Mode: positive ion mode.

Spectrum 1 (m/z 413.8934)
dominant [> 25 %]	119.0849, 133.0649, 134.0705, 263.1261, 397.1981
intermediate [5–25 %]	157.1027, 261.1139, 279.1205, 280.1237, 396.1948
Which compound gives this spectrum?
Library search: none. No formula scored well. Small ions: 134.0705 C7H8N3+, 119.0849 C9H11+. RT 0.8 min.

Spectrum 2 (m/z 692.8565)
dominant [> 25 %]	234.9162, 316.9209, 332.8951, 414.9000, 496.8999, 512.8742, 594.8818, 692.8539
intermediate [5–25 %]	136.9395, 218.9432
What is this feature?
Reads as inorganic or metal-containing ion. RT 0.4 min.

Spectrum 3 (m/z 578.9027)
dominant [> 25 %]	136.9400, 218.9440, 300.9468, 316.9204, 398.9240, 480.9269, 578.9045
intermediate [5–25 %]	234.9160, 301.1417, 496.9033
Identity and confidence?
Reads as inorganic or metal-containing ion. RT 0.5 min.

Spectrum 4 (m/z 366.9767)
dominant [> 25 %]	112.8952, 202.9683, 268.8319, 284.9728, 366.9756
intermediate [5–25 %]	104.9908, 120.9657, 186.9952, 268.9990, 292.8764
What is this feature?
Reads as inorganic or metal-containing ion. RT 0.4 min.

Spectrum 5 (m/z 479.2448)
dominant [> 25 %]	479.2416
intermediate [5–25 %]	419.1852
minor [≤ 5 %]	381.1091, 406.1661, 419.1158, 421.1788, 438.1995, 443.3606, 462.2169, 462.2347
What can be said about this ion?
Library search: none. Tentative formulas, best first: C30H31N4O2+ 0.37. Precursor loses NH3 to 462.2169. RT 0.9 min.

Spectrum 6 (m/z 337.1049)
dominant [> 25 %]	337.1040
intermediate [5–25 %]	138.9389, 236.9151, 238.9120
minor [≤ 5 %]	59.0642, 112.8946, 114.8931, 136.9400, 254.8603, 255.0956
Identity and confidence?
Tentative composition C18H18NaO5+. This ion alone may not settle the call. RT 0.5 min.

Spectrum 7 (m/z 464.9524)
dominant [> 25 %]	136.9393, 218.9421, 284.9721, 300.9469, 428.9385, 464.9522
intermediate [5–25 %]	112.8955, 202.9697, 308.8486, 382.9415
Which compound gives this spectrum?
Reads as inorganic or metal-containing ion. RT 0.5 min.

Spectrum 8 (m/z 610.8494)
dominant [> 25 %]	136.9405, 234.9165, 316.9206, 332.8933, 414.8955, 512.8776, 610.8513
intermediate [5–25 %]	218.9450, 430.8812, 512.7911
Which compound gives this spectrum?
Reads as inorganic or metal-containing ion. RT 0.5 min.

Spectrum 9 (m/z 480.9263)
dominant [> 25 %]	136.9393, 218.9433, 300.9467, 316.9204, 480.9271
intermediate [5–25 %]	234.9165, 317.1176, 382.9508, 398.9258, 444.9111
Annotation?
Reads as inorganic or metal-containing ion. RT 0.5 min.

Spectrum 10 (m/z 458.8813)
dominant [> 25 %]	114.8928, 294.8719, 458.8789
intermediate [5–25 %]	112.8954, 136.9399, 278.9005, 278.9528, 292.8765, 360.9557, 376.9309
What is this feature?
Reads as inorganic or metal-containing ion. RT 0.4 min.

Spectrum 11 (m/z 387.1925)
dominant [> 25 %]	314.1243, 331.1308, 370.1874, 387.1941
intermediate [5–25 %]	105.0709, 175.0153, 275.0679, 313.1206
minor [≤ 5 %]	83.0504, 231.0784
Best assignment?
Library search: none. Tentative formulas, best first: C13H33N4O5P2+ 0.12. Precursor loses C4H8 to 331.1308. RT 0.8 min.

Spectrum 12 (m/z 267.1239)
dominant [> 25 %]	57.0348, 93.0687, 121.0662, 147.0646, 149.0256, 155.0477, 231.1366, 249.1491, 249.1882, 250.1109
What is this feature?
Tentative composition C14H19O5+. This scan alone may not settle the call. RT 0.5 min.

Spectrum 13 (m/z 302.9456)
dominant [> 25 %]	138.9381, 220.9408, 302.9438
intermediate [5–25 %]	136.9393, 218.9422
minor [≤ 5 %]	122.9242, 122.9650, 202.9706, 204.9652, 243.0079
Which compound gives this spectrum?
Reads as inorganic or metal-containing ion. RT 0.4 min.

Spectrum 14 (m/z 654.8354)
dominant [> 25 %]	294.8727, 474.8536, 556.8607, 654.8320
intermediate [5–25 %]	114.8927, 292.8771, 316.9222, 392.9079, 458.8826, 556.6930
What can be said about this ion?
Reads as inorganic or metal-containing ion. RT 0.4 min.

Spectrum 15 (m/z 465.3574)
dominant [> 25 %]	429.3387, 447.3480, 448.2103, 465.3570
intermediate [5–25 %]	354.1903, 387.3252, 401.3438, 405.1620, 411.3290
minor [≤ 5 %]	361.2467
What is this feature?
Tentative composition C28H49O5+. This scan alone may not settle the call. RT 0.8 min.

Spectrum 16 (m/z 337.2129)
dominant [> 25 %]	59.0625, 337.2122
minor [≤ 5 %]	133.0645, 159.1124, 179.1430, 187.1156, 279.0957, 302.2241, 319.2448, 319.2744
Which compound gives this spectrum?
Tentative composition C18H34KO3+. This ion alone may not settle the call. RT 1.0 min.

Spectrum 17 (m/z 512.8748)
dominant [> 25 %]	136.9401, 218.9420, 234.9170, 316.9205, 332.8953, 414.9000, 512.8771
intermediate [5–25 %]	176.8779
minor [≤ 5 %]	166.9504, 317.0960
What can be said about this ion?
Reads as inorganic or metal-containing ion. RT 0.5 min.

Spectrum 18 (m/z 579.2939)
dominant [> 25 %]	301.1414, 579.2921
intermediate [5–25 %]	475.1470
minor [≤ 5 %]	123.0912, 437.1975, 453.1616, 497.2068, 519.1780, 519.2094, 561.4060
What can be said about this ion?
Tentative composition C32H44NaO8+. RT 1.0 min.

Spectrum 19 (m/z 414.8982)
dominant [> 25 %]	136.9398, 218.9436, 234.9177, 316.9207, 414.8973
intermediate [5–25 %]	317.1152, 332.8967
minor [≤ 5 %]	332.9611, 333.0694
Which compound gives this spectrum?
Reads as inorganic or metal-containing ion. RT 0.5 min.

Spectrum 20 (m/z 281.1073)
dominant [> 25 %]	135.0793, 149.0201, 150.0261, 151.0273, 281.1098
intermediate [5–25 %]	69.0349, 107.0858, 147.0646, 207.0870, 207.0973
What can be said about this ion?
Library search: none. No formula scored well. Small ions: 107.0858 C8H11+. RT 0.5 min.

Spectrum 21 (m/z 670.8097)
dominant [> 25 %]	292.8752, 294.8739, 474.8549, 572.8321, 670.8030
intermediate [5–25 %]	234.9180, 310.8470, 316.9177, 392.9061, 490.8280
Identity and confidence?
Reads as inorganic or metal-containing ion. RT 0.4 min.

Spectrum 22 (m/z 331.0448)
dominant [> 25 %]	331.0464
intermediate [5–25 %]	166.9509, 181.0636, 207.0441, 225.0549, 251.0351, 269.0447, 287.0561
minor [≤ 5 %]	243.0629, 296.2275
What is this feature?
Probably not a sample metabolite as such: calcium adduct ion, CaC10H15N2O8+. RT 0.5 min.

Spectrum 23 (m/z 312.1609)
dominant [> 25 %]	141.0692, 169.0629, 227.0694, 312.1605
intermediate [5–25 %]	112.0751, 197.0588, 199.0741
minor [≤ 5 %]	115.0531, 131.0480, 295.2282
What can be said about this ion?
Likely Piperettine, O=C(C=CC=CC=Cc1ccc2c(c1)OCO2)N1CCCCC1 (C19H21NO3, [M+H]+). Likely class: Benzodioxoles. RT 0.7 min.
Candidates for C19H21NO3 [M+H]+, with the chance of each: Piperettine, O=C(C=CC=CC=Cc1ccc2c(c1)OCO2)N1CCCCC1, p=0.71 | something else, p=0.29
Assigned peaks: m/z 112.0751 C6H10NO+ from *C(=O)N1CCCCC1 | m/z 115.0531 C9H7+ (C10H15NO3 lost) | m/z 131.0480 C9H7O+ (C10H15NO2 lost) | m/z 141.0692 C11H9+ (C8H13NO3 lost) | m/z 197.0588 C13H9O2+ (C6H13NO lost) | m/z 199.0741 C13H11O2+ from *C=CC=CC=Cc1ccc2c(c1)OCO2 | m/z 227.0694 C14H11O3+ from *C(=O)C=CC=CC=Cc1ccc2c(c1)OCO2 | m/z 312.1605 C19H22NO3+ (precursor)

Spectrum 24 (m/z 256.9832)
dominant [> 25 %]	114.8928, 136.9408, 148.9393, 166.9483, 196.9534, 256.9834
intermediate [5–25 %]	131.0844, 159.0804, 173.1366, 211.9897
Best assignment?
Reads as inorganic or metal-containing ion. RT 0.4 min.

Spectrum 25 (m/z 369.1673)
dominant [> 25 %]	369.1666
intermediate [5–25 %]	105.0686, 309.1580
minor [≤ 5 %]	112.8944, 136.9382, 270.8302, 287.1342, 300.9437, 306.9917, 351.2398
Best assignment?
Tentative composition C22H25O5+. This scan alone may not settle the call. RT 0.5 min.

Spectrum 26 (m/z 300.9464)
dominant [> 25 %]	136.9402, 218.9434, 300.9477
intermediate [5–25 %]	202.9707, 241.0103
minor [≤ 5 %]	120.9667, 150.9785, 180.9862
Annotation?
Reads as inorganic or metal-containing ion. RT 0.5 min.

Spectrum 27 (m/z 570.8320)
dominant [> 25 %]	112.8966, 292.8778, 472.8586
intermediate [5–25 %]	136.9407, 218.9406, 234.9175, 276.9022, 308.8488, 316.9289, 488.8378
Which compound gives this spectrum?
Reads as inorganic or metal-containing ion. RT 0.5 min.

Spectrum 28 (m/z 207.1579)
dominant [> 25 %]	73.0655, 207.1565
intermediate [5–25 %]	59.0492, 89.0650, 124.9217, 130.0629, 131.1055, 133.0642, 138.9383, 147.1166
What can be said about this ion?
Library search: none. Tentative formulas, best first: C10H23O4+ 0.20. Small ions: 73.0655 C4H9O+, 59.0492 C3H7O+. RT 0.5 min.

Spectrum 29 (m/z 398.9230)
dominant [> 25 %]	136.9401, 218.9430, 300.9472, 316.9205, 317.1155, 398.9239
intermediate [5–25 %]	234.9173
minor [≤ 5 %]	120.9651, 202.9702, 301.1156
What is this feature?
Reads as inorganic or metal-containing ion. RT 0.5 min.

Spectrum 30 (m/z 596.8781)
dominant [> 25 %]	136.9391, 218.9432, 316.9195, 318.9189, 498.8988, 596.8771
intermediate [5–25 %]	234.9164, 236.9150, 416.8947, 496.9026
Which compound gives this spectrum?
Reads as inorganic or metal-containing ion. RT 0.4 min.

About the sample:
Organism or sample type: Homo sapiens
Study design: Plasma from bariatric weight loss clinic patients with different glycemic status (normoglycemic, pre-diabetic, diabetic) and with or without neuropathy was profiled by untargeted metabolomics. The design allows comparing glycemic groups and neuropathy status.
Method: reversed-phase LC-MS positive mode QTOF
Neuropathy: present
Clinical group: diabetic
Material: plasma
Dataset: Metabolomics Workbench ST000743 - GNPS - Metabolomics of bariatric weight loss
